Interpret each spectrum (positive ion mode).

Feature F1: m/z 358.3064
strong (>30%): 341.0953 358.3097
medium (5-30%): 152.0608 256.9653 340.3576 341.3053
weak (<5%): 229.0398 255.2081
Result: Ion formula probably C22H41NNaO+. Another ion of the same compound would help confirm this. Retention 230 s.

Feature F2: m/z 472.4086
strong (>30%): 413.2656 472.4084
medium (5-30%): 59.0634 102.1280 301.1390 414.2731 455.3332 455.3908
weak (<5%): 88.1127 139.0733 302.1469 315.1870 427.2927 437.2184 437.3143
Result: Low-mass fragments fit 102.1280 C6H16N+, 88.1127 C5H14N+. Formula: undetermined. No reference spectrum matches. Retention 233 s.

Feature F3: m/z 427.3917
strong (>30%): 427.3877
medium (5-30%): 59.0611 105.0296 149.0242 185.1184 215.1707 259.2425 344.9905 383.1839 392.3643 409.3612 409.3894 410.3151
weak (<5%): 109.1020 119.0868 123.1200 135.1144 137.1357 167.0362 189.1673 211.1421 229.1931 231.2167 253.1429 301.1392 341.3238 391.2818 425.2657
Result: Low-mass fragments fit 109.1020 C8H13+, 59.0611 C2H7N2+. Formula: undetermined. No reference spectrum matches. Retention 238 s.

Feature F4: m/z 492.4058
strong (>30%): 102.1284 492.4060 [C30H54NO4+ precursor]
medium (5-30%): 149.0230 [C8H5O3+] 391.2846 [C24H39O4+]
Result: Ion formula probably C30H54NO4+. The call may need more than this one scan. Retention 244 s.

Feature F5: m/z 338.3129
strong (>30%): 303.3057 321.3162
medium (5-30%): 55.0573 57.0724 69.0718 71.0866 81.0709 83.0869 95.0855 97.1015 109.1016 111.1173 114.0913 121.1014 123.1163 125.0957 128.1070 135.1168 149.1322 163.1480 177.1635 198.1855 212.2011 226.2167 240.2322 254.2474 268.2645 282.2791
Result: Low-mass fragments fit 135.1168 C10H15+, 123.1163 C9H15+, 121.1014 C9H13+, 111.1173 C8H15+, 109.1016 C8H13+, 97.1015 C7H13+, 95.0855 C7H11+, 81.0709 C6H9+. Formula: undetermined. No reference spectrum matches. Retention 269 s.

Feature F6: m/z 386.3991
strong (>30%): 368.3884 [C24H50NO+ (loss of H2O)] 386.3999 [C24H52NO2+ precursor]
medium (5-30%): 324.3600 338.3769 [C23H48N+ (loss of CH4O2)] 350.3846
weak (<5%): 95.0875 368.4272 369.1184 369.3021 369.3307
Result: C24H52NO2+; most likely C24H51NO2 as [M+H]+. No structure assigned. A better scan would help confirm this. Retention 276 s.

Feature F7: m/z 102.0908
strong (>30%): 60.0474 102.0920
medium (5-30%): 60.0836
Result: Ion formula probably C5H12NO+. Retention 279 s.

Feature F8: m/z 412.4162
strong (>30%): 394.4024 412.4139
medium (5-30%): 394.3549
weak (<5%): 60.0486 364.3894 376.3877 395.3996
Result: Tentative formulas, best first: C26H54NO2+ 0.93. If right, neutral C26H53NO2, [M+H]+. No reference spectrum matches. Retention 281 s.

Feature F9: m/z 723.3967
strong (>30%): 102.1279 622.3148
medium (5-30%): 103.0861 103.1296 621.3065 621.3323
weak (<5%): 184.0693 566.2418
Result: Low-mass fragments fit 103.0861 C4H11N2O+, 102.1279 C6H16N+. Formula: undetermined. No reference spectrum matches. Retention 285 s.

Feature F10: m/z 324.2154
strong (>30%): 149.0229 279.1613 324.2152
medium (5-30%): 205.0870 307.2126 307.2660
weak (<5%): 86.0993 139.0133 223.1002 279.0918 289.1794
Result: Ion formula probably C18H30NO4+. A better scan would help confirm this. Retention 300 s.

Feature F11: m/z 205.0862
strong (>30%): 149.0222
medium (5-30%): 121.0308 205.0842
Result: Ion formula probably C12H13O3+. May be an in-source fragment. Retention 304 s.

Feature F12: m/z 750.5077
strong (>30%): 750.5086 [C40H74NNaO8P+ precursor]
medium (5-30%): 184.0726 567.4380 691.4333 [C37H65NaO8P+ (loss of C3H9N)] 692.5224
weak (<5%): 146.9812 [C2H5NaO4P+] 545.4645
Result: The ion is C40H74NNaO8P+. Likely class: Glycerophospholipids. Retention 321 s.

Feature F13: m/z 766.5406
strong (>30%): 766.5392 [C43H77NO8P+ precursor]
medium (5-30%): 184.0730 [C5H15NO4P+] 577.5109
weak (<5%): 339.2898 [C21H39O3+] 575.5042 [C37H67O4+] 576.5049 625.5212 [C41H69O4+] 707.4066 749.5262
Result: Ion formula probably C43H77NO8P+. A better scan would help confirm this. Retention 329 s.

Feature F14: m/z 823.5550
strong (>30%): 339.2902 [C21H39O3+] 387.2896 [C25H39O3+] 823.5485 [C46H80O10P+ precursor]
medium (5-30%): 638.5231 805.5400 [C46H78O9P+ (loss of H2O)]
weak (<5%): 651.5378
Result: C46H80O10P+; most likely C46H79O10P as [M+H]+. No structure assigned. Likely class: Glycerophospholipids. Retention 336 s.

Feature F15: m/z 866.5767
strong (>30%): 589.5220 808.5725 [C42H83NO11P+ (loss of C2H2O2)] 849.5598
medium (5-30%): 184.0731 [C5H15NO4P+] 339.2938 [C24H37N+•] 363.2897 [C23H39O3+] 364.2878 365.3000 387.2970 389.3065 [C25H41O3+] 413.3020 [C20H46O6P+] 650.5325 831.5732
weak (<5%): 625.5433 808.6298
Result: Ion formula probably C44H85NO13P+. Retention 337 s.

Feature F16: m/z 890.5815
strong (>30%): 613.5184 [C40H69O4+] 890.5793 [C46H85NO13P+ precursor]
medium (5-30%): 385.2744 [C25H37O3+] 391.3212 [C25H43O3+] 832.5704 [C44H83NO11P+ (loss of C2H2O2)] 873.5543 [C46H82O13P+ (loss of NH3)]
weak (<5%): 855.5543
Result: Ion formula probably C46H85NO13P+. A better scan would help confirm this. Retention 342 s.

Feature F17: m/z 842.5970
strong (>30%): 339.2879 [C21H39O3+] 389.3065 [C25H41O3+] 784.5781 825.5632 [C46H82O10P+ (loss of NH3)] 842.5917 [C46H85NO10P+ precursor]
medium (5-30%): 184.0747 653.5571 732.5560 [C40H79NO8P+] 783.5628 807.5619
Result: Ion formula probably C46H85NO10P+. Retention 359 s.

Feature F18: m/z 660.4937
strong (>30%): 339.2893 [C21H39O3+] 660.4946 [C36H71NO7P+ precursor]
medium (5-30%): 311.2572 [C19H35O3+] 322.2147 [C15H33NO4P+] 350.2448 [C17H37NO4P+] 519.4672 519.4890 [C31H68O3P+]
Result: Ion formula probably C36H71NO7P+. A better scan would help confirm this. Retention 374 s.

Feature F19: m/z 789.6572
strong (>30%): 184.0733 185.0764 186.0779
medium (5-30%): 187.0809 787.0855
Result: Likely the lipid PC O-37:1 (C45H90NO7P, [M+H]+). What was isolated is the M+1 isotope of that ion. Retention 405 s.

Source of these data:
Sample origin: Homo sapiens
Run details: strain: HuH-7_Lok; treatment: BSA-oleate; dose: 200 µM oleate for 24 h; genotype: PPP1R3B knockdown (shRNA); material: HuH-7_Lok liver cell line cells; medium: delipidated serum DMEM
Study: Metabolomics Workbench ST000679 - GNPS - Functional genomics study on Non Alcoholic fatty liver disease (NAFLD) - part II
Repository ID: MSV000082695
